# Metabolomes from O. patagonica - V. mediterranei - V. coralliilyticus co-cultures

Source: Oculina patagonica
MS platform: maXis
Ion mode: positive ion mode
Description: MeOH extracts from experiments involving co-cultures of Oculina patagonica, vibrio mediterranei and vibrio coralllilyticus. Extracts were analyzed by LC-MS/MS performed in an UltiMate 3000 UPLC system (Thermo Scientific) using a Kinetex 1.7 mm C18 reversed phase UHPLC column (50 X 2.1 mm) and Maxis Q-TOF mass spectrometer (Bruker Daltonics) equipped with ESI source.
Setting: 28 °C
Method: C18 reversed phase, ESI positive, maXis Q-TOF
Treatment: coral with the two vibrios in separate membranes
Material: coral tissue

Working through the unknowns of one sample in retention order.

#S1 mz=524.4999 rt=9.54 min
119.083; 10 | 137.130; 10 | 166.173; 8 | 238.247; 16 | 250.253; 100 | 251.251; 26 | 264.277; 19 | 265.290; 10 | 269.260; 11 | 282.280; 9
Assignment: Probably Cer 33:1;O2, C33H65NO3, as [M+H]+. Confidence 0.85.
Assigned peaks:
250.253 C17H32N+
265.290 C19H37+
282.280 C18H36NO+

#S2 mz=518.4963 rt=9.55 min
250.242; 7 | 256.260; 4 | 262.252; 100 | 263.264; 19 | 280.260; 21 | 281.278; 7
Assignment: Tentative composition C34H64NO2+. Confidence 0.58.
Assigned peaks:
262.252 C18H32N+

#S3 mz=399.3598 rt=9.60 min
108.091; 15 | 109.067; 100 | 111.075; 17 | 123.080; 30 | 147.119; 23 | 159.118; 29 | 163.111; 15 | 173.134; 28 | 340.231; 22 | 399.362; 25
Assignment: Tentative composition C28H47O+. This scan alone may not settle the call. Much of the strong signal is not assigned to this ion.

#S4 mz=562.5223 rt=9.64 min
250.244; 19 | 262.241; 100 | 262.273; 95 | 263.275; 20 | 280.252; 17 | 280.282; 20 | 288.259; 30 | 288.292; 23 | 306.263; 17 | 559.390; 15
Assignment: Tentative composition C36H68NO3+. This scan alone may not settle the call. Much of the strong signal is not assigned to this ion.

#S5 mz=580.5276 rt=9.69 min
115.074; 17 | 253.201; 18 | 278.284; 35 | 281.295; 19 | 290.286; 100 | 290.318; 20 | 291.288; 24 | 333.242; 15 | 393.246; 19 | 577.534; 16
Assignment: Tentative composition C36H70NO4+. Much of the strong signal is not assigned to this ion.

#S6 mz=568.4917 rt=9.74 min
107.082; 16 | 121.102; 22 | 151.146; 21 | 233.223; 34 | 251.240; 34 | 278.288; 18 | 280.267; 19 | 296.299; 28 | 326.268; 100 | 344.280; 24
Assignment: Tentative composition C34H66NO5+. Much of the strong signal is not assigned to this ion.

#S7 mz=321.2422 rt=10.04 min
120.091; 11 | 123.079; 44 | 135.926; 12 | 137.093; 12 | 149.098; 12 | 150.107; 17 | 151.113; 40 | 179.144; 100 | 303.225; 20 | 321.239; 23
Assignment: C20H33O3+; most likely C20H32O3 as [M+H]+. No structure assigned. Confidence 0.73.
Assigned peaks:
123.079 C8H11O+
179.144 C12H19O+
321.239 precursor

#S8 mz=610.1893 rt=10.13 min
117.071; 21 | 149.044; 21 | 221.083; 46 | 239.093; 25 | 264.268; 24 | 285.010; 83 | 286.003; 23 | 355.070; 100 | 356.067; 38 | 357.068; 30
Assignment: Likely siloxane background ion. This scan alone may not settle the call. Confidence 0.92.
